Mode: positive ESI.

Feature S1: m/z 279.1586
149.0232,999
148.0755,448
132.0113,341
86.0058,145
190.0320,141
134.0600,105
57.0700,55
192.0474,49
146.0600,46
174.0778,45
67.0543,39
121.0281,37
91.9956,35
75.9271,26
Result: Ion C16H23O4+, likely [M+H]+ of C16H22O4; structure open. Much of the strong signal is not assigned to this ion. It comes off at 164 s.

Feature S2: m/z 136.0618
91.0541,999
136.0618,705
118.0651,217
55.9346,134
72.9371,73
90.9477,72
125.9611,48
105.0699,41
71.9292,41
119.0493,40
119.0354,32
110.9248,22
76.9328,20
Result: The ion is C5H6N5+. Much of the strong signal is not assigned to this ion. It comes off at 155 s.

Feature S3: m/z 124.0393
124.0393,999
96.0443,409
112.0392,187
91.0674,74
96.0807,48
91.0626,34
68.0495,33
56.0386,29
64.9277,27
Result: Ion C6H6NO2+, likely [M+H]+ of C6H5NO2; structure open. It comes off at 169 s.
Peaks: 124.0393 precursor; 96.0443 C5H6NO+; 68.0495 C4H6N+

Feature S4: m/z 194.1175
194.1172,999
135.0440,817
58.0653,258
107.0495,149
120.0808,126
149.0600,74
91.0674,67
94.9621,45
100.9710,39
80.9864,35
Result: Tentatively (4-carboxyphenyl)methyl-trimethylazanium, C[N+](C)(C)Cc1ccc(C(=O)O)cc1 (C11H16NO2, [M]+). It comes off at 164 s.
Peaks: 194.1172 precursor; 149.0600 C9H9O2+; 135.0440 C8H7O2+; 120.0808 C8H10N+; 107.0495 C7H7O+; 58.0653 C3H8N+
Possible structures for C11H16NO2 [M]+ (probability): 0.56 (4-carboxyphenyl)methyl-trimethylazanium, C[N+](C)(C)Cc1ccc(C(=O)O)cc1; 0.06 (3-carboxyphenyl)methyl-trimethylazanium, C[N+](C)(C)Cc1cccc(C(=O)O)c1; 0.38 none of these

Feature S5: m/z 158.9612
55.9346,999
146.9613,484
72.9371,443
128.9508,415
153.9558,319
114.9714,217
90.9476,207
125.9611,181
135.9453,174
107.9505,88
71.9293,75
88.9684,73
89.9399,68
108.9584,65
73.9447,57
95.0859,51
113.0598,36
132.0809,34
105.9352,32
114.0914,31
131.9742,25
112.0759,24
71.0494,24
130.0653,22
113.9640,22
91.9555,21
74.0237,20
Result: Likely inorganic or metal-containing ion. It comes off at 154 s.

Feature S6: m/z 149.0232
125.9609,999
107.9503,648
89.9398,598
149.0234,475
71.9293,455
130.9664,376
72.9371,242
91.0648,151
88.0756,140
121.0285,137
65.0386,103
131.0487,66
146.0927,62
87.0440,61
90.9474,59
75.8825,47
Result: The ion is C8H5O3+. May be an in-source fragment. Much of the strong signal is not assigned to this ion. It comes off at 160 s.

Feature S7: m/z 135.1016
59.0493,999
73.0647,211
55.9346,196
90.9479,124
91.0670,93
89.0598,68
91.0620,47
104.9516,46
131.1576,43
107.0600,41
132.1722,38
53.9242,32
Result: Ion C6H15O3+, likely [M+H]+ of C6H14O3; structure open. This scan alone may not settle the call. It comes off at 180 s.
Peaks: 89.0598 C4H9O2+; 73.0647 C4H9O+; 59.0493 C3H7O+
Possible structures for C6H14O3 [M+H]+ (probability): 0.30 Diglyme, COCCOCCOC; 0.04 poly(propylene glycol) macromolecule, CC(O)COC(C)CO; 0.66 none of these

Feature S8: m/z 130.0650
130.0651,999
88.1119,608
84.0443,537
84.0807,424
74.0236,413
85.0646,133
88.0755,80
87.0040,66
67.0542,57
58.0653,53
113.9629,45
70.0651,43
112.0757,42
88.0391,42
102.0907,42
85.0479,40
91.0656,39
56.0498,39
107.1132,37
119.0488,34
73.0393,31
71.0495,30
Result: Ion formula probably C9H8N+. This spectrum alone may not be enough to confirm it. It comes off at 172 s.

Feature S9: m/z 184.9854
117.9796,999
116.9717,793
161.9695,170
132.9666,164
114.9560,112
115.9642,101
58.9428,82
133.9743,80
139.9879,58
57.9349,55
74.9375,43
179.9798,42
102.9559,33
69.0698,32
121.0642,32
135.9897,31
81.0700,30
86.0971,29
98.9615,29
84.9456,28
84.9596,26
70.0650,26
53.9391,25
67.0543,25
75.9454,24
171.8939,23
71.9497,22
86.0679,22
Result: Likely inorganic or metal-containing ion. It comes off at 166 s.

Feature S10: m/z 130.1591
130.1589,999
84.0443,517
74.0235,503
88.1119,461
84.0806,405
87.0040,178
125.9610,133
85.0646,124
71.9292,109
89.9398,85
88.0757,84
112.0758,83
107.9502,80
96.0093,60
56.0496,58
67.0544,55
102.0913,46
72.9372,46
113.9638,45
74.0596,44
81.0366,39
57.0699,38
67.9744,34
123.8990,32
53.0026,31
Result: Ion formula probably C8H20N+. It comes off at 171 s.

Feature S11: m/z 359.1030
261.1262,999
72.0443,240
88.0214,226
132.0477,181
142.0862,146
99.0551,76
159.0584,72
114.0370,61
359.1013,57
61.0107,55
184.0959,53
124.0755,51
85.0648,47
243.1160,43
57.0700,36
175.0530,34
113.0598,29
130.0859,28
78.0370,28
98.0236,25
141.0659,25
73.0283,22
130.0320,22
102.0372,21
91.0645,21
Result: [M+H]+ of C11H23N2O7PS, probably Phosphopantetheine, CC(C)(COP(=O)(O)O)C(O)C(=O)NCCC(=O)NCCS. It comes off at 166 s.
Peaks: 359.1013 precursor; 261.1262 C11H21N2O3S+; 184.0959 C9H14NO3+; 159.0584 C6H11N2OS+; 142.0862 C7H12NO2+; 132.0477 C5H10NOS+; 124.0755 C7H10NO+; 114.0370 C5H8NS+; 99.0551 C4H7N2O+; 88.0214 C3H6NS+; 85.0648 C5H9O+; 72.0443 C3H6NO+; 61.0107 C2H5S+
Possible structures for C11H23N2O7PS [M+H]+ (probability): 0.80 Phosphopantetheine, CC(C)(COP(=O)(O)O)C(O)C(=O)NCCC(=O)NCCS; 0.20 none of these

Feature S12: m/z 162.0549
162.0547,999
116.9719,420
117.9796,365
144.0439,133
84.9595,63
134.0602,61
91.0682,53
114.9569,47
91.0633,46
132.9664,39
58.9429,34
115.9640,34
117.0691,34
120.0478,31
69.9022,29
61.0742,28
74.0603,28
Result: The ion is C9H8NO2+. This scan alone may not settle the call. It comes off at 176 s.

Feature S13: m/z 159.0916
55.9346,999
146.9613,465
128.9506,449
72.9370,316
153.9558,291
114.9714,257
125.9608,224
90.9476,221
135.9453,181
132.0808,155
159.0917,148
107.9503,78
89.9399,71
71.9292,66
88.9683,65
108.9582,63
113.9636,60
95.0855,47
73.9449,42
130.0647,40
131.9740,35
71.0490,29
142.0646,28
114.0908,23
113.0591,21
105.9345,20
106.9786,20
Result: Likely inorganic or metal-containing ion. It comes off at 170 s.

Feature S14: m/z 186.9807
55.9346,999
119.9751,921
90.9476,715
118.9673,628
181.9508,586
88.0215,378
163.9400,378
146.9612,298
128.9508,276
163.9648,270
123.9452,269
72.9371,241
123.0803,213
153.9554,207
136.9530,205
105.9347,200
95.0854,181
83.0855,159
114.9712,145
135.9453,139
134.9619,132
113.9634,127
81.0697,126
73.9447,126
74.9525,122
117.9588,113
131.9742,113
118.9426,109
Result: Likely inorganic or metal-containing ion. It comes off at 168 s.

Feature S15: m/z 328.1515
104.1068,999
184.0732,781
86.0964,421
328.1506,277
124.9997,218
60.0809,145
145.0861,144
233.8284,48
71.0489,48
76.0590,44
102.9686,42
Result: A weak lead: LPC 4:0, C12H26NO7P, [M+H]+. It comes off at 161 s.
Peaks: 328.1506 precursor; 184.0732 C5H15NO4P+; 145.0861 C7H13O3+; 124.9997 C2H6O4P+; 104.1068 C5H14NO+; 86.0964 C5H12N+; 71.0489 C4H7O+; 60.0809 C3H10N+

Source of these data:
Organism or sample type: Mus musculus
Instrument: Q Exactive
Sample: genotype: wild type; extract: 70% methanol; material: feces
Title: BAAT knockout mouse metabolome
